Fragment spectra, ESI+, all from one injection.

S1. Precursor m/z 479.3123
large (10-100%): 479.313
small (0-10%): 477.309 319.180 283.162 273.188 [C18H25O2+] 249.110 [C12H18NaO4+] 207.143 187.150 [C14H19+] 179.071 [C10H11O3+] 163.144 157.102 [C12H13+] 149.096 147.119 [C11H15+] 135.119 133.102 [C10H13+] 131.086 [C10H11+] 123.116 123.083 [C8H11O+] 123.041 [C5H8NaO2+] 109.100
Annotation: Best ion formula, uncertain: C29H44NaO4+. This ion alone may not settle the call. Estimated probability 0.89. Retention time: 6.3 min.

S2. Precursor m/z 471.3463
large (10-100%): 409.193 407.333 [C29H43O+ (loss of CH2O2 + H2O)] 299.260 [C18H35O3+] 247.172 [C16H23O2+] 231.138 [C15H19O2+] 219.177 [C15H23O+] 219.136 203.180 [C15H23+] 201.164 [C15H21+] 199.148 [C15H19+] 189.164 [C14H21+] 187.148 [C14H19+] 185.133 [C14H17+] 177.163 [C13H21+] 175.149 [C13H19+] 173.133 [C13H17+] 163.150 [C12H19+] 161.133 [C12H17+] 159.117 [C12H15+] 149.133 [C11H17+] 147.118 [C11H15+] 145.103 [C11H13+] 135.117 [C10H15+] 133.102 [C10H13+] 121.101 [C9H13+] 119.086 [C9H11+] 109.102 [C8H13+] 107.086 [C8H11+]
Annotation: Best ion formula, uncertain: C30H47O4+. A better scan would help confirm this. Estimated probability 0.89. Retention time: 6.4 min.

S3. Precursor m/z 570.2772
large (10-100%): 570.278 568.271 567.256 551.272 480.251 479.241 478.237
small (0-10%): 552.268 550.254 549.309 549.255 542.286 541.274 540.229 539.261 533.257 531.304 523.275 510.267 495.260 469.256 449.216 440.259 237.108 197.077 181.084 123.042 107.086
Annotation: Precursor loses H2O to 552.268, CO to 542.286. No formula scored well. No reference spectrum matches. Retention time: 7.1 min.

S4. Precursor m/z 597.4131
large (10-100%): 597.413 [C35H58NaO6+ precursor] 99.042 [C3H8NaO2+]
small (0-10%): 571.204 555.299 495.380 [C31H52NaO3+] 181.086 [C10H13O3+] 175.149 [C13H19+] 169.048 [C6H10NaO4+] 125.057 [C5H10NaO2+]
Annotation: Ion C35H58NaO6+, likely [M+Na]+ of C35H58O6; structure open. Estimated probability 0.71. Retention time: 7.4 min.

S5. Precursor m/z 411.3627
large (10-100%): 411.360 [C29H47O+ precursor] 393.349 283.244 [C21H31+] 229.199 217.198 [C16H25+] 215.180 [C16H23+] 203.180 [C15H23+] 201.166 [C15H21+] 189.165 [C14H21+] 187.149 [C14H19+] 177.165 [C13H21+] 175.150 [C13H19+] 173.132 [C13H17+] 163.148 [C12H19+] 161.133 [C12H17+] 159.116 149.134 [C11H17+] 147.117 [C11H15+] 135.117 [C10H15+] 133.101 [C10H13+] 123.117 [C9H15+] 121.102 [C9H13+] 119.087 [C9H11+] 109.102 [C8H13+] 107.087 [C8H11+] 105.070 [C8H9+] 95.085 [C7H11+] 93.069 [C7H9+]
Annotation: Ion C29H47O+, likely [M+H]+ of C29H46O; structure open. Estimated probability 0.82. Retention time: 7.5 min.
Ranked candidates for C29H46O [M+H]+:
  0.15 CC1(C)CCC2CCC3(C)C(=CCC4C5(C)CCC(=O)C(C)(C)C5CCC43C)C2C1
  0.03 CC1CCC2(C)CCC3(C)C(=CCC4C5(C)CCC(=O)C(C)C5CCC43C)C2C1C
  0.82 something else

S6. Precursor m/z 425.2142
large (10-100%): 425.215 [C20H34NaO8+ precursor] 423.234 423.204 365.192 [C18H30NaO6+ (loss of C2H4O2)] 295.151 [C14H24NaO5+] 293.137 [C14H22NaO5+] 279.155 277.143 [C14H22NaO4+] 253.140 251.126 [C12H20NaO4+] 239.090 237.109 [C11H18NaO4+] 235.131 [C12H20NaO3+] 223.094 [C10H16NaO4+] 221.116 [C11H18NaO3+] 195.099 [C9H16NaO3+] 193.085 [C9H14NaO3+] 181.084 [C8H14NaO3+] 179.106 179.069 [C8H12NaO3+] 177.090 163.074 [C8H12NaO2+] 151.073 [C7H12NaO2+] 137.058 [C6H10NaO2+] 123.041 [C5H8NaO2+]
small (0-10%): 307.153 209.077 197.077
Annotation: Ion C20H34NaO8+, likely [M+Na]+ of C20H34O8; structure open. Estimated probability 0.89. Retention time: 11.4 min.

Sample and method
Species: Ceratotherium simum simum
Instrument: maXis
Study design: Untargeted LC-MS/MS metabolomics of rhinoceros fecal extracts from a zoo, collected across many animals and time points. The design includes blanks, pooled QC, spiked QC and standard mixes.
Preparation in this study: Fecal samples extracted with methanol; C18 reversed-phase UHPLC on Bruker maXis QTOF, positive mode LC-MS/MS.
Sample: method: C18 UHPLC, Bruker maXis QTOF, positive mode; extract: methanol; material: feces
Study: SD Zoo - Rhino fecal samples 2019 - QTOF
Tags: rhino, transition, fecal metabolome
